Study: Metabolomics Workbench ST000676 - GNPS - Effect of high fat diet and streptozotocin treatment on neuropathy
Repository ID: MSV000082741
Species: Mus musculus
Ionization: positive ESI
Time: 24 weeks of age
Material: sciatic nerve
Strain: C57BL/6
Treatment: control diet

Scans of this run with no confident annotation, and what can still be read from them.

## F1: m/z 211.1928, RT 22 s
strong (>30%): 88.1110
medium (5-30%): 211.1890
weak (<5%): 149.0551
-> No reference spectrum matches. Tentative formulas, best first: C11H23N4+ (44% of fragment height).

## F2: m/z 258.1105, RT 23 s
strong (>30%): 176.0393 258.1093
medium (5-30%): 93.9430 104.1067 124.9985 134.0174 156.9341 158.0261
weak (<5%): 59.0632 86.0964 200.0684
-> Tentative composition C8H21NO6P+. Some main peaks are unassigned, so the spectrum may be mixed.

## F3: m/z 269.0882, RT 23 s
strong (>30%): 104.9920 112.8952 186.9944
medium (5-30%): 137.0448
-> Tentative composition C10H13N4O5+.

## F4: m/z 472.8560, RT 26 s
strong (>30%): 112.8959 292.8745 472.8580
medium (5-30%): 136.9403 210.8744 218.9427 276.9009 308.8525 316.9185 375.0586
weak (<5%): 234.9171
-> Likely inorganic or metal-containing ion.

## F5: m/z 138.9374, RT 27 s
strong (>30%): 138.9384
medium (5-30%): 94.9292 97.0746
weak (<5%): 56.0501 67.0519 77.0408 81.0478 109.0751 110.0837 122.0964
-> The ion is C4HClNaS+.

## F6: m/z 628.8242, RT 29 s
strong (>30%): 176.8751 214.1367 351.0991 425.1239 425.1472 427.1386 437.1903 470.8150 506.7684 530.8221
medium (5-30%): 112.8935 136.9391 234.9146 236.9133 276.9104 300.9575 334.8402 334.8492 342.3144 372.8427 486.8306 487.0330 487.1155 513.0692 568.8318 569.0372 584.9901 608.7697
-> Likely inorganic or metal-containing ion. This scan alone may not settle the call.

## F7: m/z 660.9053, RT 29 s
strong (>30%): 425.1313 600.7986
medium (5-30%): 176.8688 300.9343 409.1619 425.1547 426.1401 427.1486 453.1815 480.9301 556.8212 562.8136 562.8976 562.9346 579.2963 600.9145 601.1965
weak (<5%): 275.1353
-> Likely inorganic or metal-containing ion. This scan alone may not settle the call.

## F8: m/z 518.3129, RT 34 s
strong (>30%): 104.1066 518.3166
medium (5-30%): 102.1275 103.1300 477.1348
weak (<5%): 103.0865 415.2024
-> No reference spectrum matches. No confident formula. Low-mass fragments fit 104.1066 C5H14NO+, 103.0865 C4H11N2O+, 102.1275 C6H16N+. Often a marker: 104.1066 (choline); isomers are possible.

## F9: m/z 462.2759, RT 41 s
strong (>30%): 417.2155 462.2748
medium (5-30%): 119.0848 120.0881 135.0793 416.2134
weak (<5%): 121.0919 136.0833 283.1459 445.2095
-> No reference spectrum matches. No confident formula. Precursor loses C2H7N to 417.2155. Low-mass fragments fit 119.0848 C9H11+.

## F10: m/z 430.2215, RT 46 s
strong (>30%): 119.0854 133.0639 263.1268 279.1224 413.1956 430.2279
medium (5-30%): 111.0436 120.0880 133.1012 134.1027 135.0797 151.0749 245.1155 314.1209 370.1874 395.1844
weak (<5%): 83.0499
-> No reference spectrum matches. No confident formula. Precursor loses H2O + NH3 to 395.1844. Low-mass fragments fit 133.1012 C10H13+, 119.0854 C9H11+.

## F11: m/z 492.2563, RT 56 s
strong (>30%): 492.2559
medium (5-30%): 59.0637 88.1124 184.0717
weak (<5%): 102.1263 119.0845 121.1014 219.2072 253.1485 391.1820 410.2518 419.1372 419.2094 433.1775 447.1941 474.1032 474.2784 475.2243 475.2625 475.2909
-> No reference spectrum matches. No confident formula. Low-mass fragments fit 119.0845 C9H11+, 88.1124 C5H14N+.

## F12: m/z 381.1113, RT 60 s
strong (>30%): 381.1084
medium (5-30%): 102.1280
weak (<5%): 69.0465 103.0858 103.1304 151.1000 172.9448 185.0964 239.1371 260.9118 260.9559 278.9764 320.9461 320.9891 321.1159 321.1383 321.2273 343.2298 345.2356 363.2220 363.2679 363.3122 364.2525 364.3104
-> Tentative composition C20H22KO5+. This ion alone may not settle the call.

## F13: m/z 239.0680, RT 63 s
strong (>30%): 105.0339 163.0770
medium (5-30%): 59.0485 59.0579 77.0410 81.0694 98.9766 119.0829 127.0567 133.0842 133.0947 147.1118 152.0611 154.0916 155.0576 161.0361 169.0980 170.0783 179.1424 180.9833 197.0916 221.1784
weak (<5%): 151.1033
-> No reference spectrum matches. No confident formula. Low-mass fragments fit 147.1118 C6H15N2O2+, 81.0694 C6H9+, 59.0485 C3H7O+.

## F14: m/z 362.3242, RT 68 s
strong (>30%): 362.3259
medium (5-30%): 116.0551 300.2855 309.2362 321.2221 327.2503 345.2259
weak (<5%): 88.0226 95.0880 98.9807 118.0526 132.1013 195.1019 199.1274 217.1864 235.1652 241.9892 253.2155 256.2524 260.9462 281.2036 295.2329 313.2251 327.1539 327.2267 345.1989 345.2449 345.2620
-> Tentative composition C20H44NO4+. This scan alone may not settle the call.

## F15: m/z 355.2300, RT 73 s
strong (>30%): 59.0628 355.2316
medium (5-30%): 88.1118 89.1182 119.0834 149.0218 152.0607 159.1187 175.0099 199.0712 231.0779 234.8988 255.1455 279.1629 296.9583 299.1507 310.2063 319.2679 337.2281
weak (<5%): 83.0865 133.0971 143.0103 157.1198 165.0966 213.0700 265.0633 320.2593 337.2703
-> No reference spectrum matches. No confident formula. Precursor loses CH3NO to 310.2063. Low-mass fragments fit 88.1118 C5H14N+.

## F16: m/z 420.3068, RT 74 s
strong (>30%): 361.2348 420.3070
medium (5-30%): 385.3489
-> Ion C23H43NNaO4+, likely [M+Na]+ of C23H43NO4; structure open. Class: Fatty Acyls.
Assigned peaks: 361.2348 C20H34NaO4+ (loss of C3H9N); 420.3070 C23H43NNaO4+ precursor

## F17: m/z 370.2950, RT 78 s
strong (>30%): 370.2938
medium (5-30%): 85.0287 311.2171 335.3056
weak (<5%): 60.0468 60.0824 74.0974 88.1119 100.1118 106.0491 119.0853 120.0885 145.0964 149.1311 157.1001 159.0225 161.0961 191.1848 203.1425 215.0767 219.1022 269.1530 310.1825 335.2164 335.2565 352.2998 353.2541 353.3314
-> Tentative composition C21H40NO4+.

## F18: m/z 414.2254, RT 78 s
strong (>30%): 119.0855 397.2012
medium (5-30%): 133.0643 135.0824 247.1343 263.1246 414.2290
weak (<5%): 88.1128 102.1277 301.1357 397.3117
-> Ion C24H32NO5+, likely [M+NH4]+ of C24H28O5; structure open.
Assigned peaks: 119.0855 C9H11+; 133.0643 C9H9O+; 397.2012 C24H29O5+ (loss of NH3); 414.2290 C24H32NO5+ precursor

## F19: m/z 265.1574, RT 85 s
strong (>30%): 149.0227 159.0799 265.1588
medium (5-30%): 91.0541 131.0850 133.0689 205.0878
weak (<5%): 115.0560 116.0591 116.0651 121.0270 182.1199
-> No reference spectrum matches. No confident formula. Low-mass fragments fit 131.0850 C10H11+, 91.0541 C7H7+.
